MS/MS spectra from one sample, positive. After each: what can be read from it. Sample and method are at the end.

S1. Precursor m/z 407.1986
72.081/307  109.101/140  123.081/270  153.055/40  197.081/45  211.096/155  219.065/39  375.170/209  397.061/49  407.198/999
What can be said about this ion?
Best ion formula, uncertain: C24H27N2O4+. This scan alone may not settle the call. Estimated probability 0.68. RT = 371 s.
Peaks:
  72.081 = C4H10N+
  109.101 = C8H13+
  123.081 = C8H11O+
  153.055 = C8H9O3+
  197.081 = C10H13O4+
  211.096 = C11H15O4+
  219.065 = C12H11O4+
  375.170 = C23H23N2O3+
  407.198 = precursor

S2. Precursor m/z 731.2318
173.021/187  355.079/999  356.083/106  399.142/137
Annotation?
Ranked ion formulas (unconfirmed): C32H44O17P+ (score 0.25, explains 100%); C37H40NaO14+ (score 0.23, explains 100%). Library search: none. RT = 355 s

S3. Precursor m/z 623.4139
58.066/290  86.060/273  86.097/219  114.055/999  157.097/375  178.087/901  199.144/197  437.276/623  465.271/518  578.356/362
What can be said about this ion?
C31H55N6O7+; most likely C31H51N5O7 as [M+NH4]+. No structure assigned. Estimated probability 0.80. RT = 438 s.
Peaks:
  58.066 = C3H8N+
  86.060 = C4H8NO+
  86.097 = C5H12N+
  114.055 = C5H8NO2+
  157.097 = C7H13N2O2+
  178.087 = C10H12NO2+
  199.144 = C10H19N2O2+
  437.276 = C22H37N4O5+
  465.271 = C23H37N4O6+
  578.356 = C29H48N5O7+

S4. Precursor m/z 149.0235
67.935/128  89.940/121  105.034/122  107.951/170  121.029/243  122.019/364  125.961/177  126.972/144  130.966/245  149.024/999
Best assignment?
The ion is C8H5O3+. May be an in-source fragment. RT = 462 s

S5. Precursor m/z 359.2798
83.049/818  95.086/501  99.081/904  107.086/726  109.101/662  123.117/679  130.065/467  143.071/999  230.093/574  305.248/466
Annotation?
C20H39O5+; most likely C20H38O5 as [M+H]+. No structure assigned. Estimated probability 0.87. RT = 338 s.
Peaks:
  83.049 = C5H7O+
  95.086 = C7H11+
  99.081 = C6H11O+
  107.086 = C8H11+
  109.101 = C8H13+
  123.117 = C9H15+
  143.071 = C7H11O3+
  305.248 = C20H33O2+

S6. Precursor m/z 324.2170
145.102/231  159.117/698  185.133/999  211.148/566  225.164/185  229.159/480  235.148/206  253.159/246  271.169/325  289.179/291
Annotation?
The ion is C18H30NO4+. Estimated probability 0.99. RT = 342 s.
Peaks:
  145.102 = C11H13+
  159.117 = C12H15+
  211.148 = C16H19+
  225.164 = C17H21+
  229.159 = C16H21O+
  235.148 = C18H19+
  253.159 = C18H21O+
  271.169 = C18H23O2+
  289.179 = C18H25O3+

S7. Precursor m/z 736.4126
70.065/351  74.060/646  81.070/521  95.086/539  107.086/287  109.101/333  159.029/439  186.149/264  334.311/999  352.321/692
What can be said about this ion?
Best ion formula, uncertain: C35H62NO15+. Estimated probability 0.80. RT = 354 s.
Peaks:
  70.065 = C4H8N+
  74.060 = C3H8NO+
  81.070 = C6H9+
  95.086 = C7H11+
  107.086 = C8H11+
  109.101 = C8H13+
  159.029 = C6H7O5+
  186.149 = C10H20NO2+
  334.311 = C22H40NO+
  352.321 = C22H42NO2+

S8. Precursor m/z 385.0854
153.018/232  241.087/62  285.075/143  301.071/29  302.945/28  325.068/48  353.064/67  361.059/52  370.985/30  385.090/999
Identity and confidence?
Formula: undetermined. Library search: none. RT = 474 s

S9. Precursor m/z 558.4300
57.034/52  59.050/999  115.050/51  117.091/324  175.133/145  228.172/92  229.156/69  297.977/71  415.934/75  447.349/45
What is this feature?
Fragments with one fitting formula: 117.091 C6H13O2+, 115.050 C4H7N2O2+, 59.050 C3H7O+, 57.034 C3H5O+. Formula: undetermined. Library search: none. RT = 442 s

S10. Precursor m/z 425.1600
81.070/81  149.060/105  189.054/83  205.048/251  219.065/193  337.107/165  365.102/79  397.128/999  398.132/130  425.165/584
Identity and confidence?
Losses from the precursor: C2H4 to 397.128. Fragments with one fitting formula: 81.070 C6H9+. Formula: undetermined. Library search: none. RT = 471 s

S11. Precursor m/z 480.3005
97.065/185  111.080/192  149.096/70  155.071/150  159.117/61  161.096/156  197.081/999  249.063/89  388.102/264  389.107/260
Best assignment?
Fragments with one fitting formula: 159.117 C12H15+, 155.071 C8H11O3+, 111.080 C7H11O+, 97.065 C6H9O+. Formula: undetermined. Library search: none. RT = 448 s

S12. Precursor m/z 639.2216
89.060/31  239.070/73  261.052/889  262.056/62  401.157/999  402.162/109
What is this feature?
Ranked ion formulas (unconfirmed): C23H40N2NaO17+ (score 0.12, explains 100%). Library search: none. RT = 393 s

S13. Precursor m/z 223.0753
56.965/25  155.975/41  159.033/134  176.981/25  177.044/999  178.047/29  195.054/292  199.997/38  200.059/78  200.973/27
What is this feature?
Best ion formula, uncertain: C15H11O2+. Another ion of the same compound would help confirm this. Some main peaks are unassigned, so the spectrum may be mixed. RT = 389 s

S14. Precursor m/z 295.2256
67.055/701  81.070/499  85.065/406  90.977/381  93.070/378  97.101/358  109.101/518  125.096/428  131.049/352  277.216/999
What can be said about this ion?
The ion is C18H31O3+. This scan alone may not settle the call. Estimated probability 0.90. RT = 450 s.
Peaks:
  67.055 = C5H7+
  81.070 = C6H9+
  85.065 = C5H9O+
  93.070 = C7H9+
  97.101 = C7H13+
  109.101 = C8H13+
  125.096 = C8H13O+
  131.049 = C9H7O+
  277.216 = C18H29O2+

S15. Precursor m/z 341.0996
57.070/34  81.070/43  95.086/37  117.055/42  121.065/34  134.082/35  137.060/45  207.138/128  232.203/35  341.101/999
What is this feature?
The ion is C17H18NaO6+. Another ion of the same compound would help confirm this. RT = 365 s

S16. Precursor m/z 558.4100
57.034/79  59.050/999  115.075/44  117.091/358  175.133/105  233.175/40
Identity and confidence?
Fragments with one fitting formula: 117.091 C6H13O2+, 59.050 C3H7O+, 57.034 C3H5O+. Formula: undetermined. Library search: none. RT = 440 s

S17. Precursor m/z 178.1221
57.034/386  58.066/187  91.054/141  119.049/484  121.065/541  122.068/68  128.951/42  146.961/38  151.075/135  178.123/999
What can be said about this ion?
C11H16NO+; most likely C11H15NO as [M+H]+. No structure assigned. Estimated probability 0.89. RT = 468 s.
Peaks:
  57.034 = C3H5O+
  58.066 = C3H8N+
  91.054 = C7H7+
  119.049 = C8H7O+
  121.065 = C8H9O+
  178.123 = precursor

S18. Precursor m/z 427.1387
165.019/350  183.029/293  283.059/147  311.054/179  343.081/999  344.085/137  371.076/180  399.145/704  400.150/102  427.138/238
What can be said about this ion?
Losses from the precursor: CO to 399.145, C4H8 to 371.076. Ranked ion formulas (unconfirmed): C23H23O8+ (score 0.85, explains 78%). If right, neutral C23H22O8, [M+H]+. Under C23H23O8+: fragments: 399.145 C22H23O7+, 371.076 C19H15O8+, 343.081 C18H15O7+, 311.054 C17H11O6+, 283.059 C16H11O5+, 183.029 C8H7O5+, 165.019 C8H5O4+. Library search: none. RT = 458 s

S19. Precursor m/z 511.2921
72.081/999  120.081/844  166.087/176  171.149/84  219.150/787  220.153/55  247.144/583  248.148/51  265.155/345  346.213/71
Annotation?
[M+H]+ of C28H38N4O5; probably Bilaid A, CC(C)C(NC(=O)C(N)Cc1ccccc1)C(=O)NC(C(=O)NC(Cc1ccccc1)C(=O)O)C(C)C or a near isomer. Estimated probability 0.72. RT = 354 s.
Candidates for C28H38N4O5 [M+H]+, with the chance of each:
  Bilaid A, CC(C)C(NC(=O)C(N)Cc1ccccc1)C(=O)NC(C(=O)NC(Cc1ccccc1)C(=O)O)C(C)C: 0.72
  none of these: 0.28
Peaks:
  72.081 = C4H10N+
  120.081 = C8H10N+
  166.087 = C9H12NO2+
  171.149 = C9H19N2O+
  219.150 = C13H19N2O+
  247.144 = C14H19N2O2+
  265.155 = C14H21N2O3+
  346.213 = C19H28N3O3+

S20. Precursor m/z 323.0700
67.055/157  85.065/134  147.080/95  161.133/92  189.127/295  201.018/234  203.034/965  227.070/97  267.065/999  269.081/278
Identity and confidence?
Best ion formula, uncertain: C16H16ClO5+. Another ion of the same compound would help confirm this. Estimated probability 0.55. RT = 464 s.
Peaks:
  67.055 = C5H7+
  85.065 = C5H9O+
  147.080 = C10H11O+
  203.034 = C11H7O4+
  227.070 = C14H11O3+
  269.081 = C16H13O4+

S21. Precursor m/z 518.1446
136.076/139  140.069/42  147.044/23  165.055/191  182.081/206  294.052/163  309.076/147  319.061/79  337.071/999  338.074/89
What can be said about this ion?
Ranked ion formulas (unconfirmed): C28H24NO9+ (score 0.66, explains 83%). Under C28H24NO9+: fragments: 337.071 C19H13O6+, 319.061 C19H11O5+, 309.076 C18H13O5+, 182.081 C9H12NO3+, 165.055 C9H9O3+, 136.076 C8H10NO+. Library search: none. RT = 350 s

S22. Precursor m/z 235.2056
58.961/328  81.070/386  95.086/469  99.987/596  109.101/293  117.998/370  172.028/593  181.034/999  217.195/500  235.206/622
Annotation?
The ion is C16H27O+. Estimated probability 0.96. RT = 398 s.
Peaks:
  81.070 = C6H9+
  95.086 = C7H11+
  109.101 = C8H13+
  217.195 = C16H25+
  235.206 = precursor

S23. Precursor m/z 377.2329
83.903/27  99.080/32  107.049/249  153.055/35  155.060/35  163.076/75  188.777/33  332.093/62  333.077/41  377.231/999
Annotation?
Best ion formula, uncertain: C22H33O5+. Estimated probability 0.56. RT = 421 s.
Peaks:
  99.080 = C6H11O+
  107.049 = C7H7O+
  153.055 = C8H9O3+
  163.076 = C10H11O2+
  377.231 = precursor

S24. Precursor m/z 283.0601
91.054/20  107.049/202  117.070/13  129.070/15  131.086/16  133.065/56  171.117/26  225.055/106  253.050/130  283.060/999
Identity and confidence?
The ion is C16H11O5+. RT = 389 s

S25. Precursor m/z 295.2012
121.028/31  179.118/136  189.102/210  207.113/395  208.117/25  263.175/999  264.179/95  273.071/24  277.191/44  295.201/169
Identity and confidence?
Losses from the precursor: CH4O to 263.175. Ranked ion formulas (unconfirmed): C16H27N2O3+ (score 0.88, explains 63%). If right, neutral C16H26N2O3, [M+H]+. Under C16H27N2O3+: fragment formulas: 277.191 C16H25N2O2+, 263.175 C15H23N2O2+, 207.113 C11H15N2O2+, 179.118 C10H15N2O+. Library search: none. RT = 390 s

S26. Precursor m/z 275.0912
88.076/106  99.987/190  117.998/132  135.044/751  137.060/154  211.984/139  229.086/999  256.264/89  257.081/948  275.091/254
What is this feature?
C15H15O5+; most likely C15H14O5 as [M+H]+. No structure assigned. Estimated probability 0.89. RT = 458 s.
Peaks:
  135.044 = C8H7O2+
  137.060 = C8H9O2+
  229.086 = C14H13O3+
  257.081 = C15H13O4+
  275.091 = precursor

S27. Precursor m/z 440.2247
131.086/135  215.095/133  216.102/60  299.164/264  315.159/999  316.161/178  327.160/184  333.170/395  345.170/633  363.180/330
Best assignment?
Fragments with one fitting formula: 131.086 C10H11+. Formula: undetermined. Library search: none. RT = 376 s

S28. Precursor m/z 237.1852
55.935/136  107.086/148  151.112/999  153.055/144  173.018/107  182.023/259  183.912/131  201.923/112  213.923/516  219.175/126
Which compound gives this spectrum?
The ion is C15H25O2+. Some main peaks are unassigned, so the spectrum may be mixed. RT = 339 s

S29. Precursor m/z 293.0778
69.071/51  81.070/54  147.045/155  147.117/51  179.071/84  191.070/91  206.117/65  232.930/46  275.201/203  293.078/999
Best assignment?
Possibly a dimer of the ion at 147.045. Fragments with one fitting formula: 81.070 C6H9+, 69.071 C5H9+. Formula: undetermined. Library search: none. RT = 377 s

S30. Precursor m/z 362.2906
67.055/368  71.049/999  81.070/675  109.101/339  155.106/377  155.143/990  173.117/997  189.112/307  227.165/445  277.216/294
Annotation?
Tentatively the lipid FA 19:1;O3 (C19H36O5, [M+NH4]+). Estimated probability 0.63. RT = 459 s.
Peaks:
  67.055 = C5H7+
  71.049 = C4H7O+
  81.070 = C6H9+
  109.101 = C8H13+
  155.106 = C9H15O2+
  155.143 = C10H19O+
  173.117 = C9H17O3+
  189.112 = C9H17O4+
  277.216 = C18H29O2+

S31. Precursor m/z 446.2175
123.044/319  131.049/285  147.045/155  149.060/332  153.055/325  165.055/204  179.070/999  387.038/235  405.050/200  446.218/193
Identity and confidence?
Ranked ion formulas (unconfirmed): C24H32NO7+ (score 0.69, explains 71%). Under C24H32NO7+: peaks explained: 179.070 C10H11O3+, 165.055 C9H9O3+, 153.055 C8H9O3+, 149.060 C9H9O2+, 147.045 C9H7O2+, 131.049 C9H7O+, 123.044 C7H7O2+. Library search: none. RT = 426 s

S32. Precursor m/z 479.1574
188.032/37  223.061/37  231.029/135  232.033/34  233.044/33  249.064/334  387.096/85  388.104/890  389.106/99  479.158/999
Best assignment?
C27H24N2NaO5+; most likely C27H24N2O5 as [M+Na]+. No structure assigned. Estimated probability 0.85. RT = 450 s.
Peaks:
  188.032 = C8H7NNaO3+
  223.061 = C11H11O5+
  231.029 = C12H7O5+
  249.064 = C13H10N2NaO2+
  388.104 = C20H17N2NaO5+•
  479.158 = precursor

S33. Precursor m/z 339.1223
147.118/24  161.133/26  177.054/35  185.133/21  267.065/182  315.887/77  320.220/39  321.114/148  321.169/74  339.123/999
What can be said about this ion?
Best ion formula, uncertain: C20H19O5+. This scan alone may not settle the call. RT = 340 s

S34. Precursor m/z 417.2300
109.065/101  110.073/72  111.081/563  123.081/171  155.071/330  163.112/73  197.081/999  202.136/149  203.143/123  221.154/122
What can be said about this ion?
The ion is C24H33O6+. Class: Fatty Acyls. Estimated probability 1.00. RT = 439 s.
Candidates, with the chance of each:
  Penicyrone B, COc1c(C)c(C(C)(O)C=C(C)C(O)C(C)=CC2(C)OC(C)C3(C)OC23)oc(=O)c1C as [M+H-H2O]+: 0.30
  Verrucosidin, COc1c(C)c(C2(C)OC2C(C)=CC(C)=CC2(C)OC(C)C3(C)OC23)oc(=O)c1C as [M+H]+: 0.23
  Verrucosidinol, COc1c(C)c(C(C)(O)C(O)C(C)=CC(C)=CC2(C)OC(C)C3(C)OC23)oc(=O)c1C as [M+H-H2O]+: 0.17
  Methyl norpenicyrone, COc1cc(=O)oc(C(C)(O)C=C(C)C(OC)C(C)=CC2(C)OC(C)C3(C)OC23)c1C as [M+H-H2O]+: 0.06
  none of these: 0.24
Peaks:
  109.065 = C7H9O+
  111.081 = C7H11O+
  123.081 = C8H11O+
  155.071 = C8H11O3+
  163.112 = C11H15O+
  197.081 = C10H13O4+
  202.136 = C14H18O+•
  203.143 = C14H19O+
  221.154 = C14H21O2+

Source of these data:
Acquired on: Q-Exactive plus
Material: NIH standard mixture
Run type: standard
Dose: concentration level 1
Method: MS1 resolution 17K, TOP4
Title: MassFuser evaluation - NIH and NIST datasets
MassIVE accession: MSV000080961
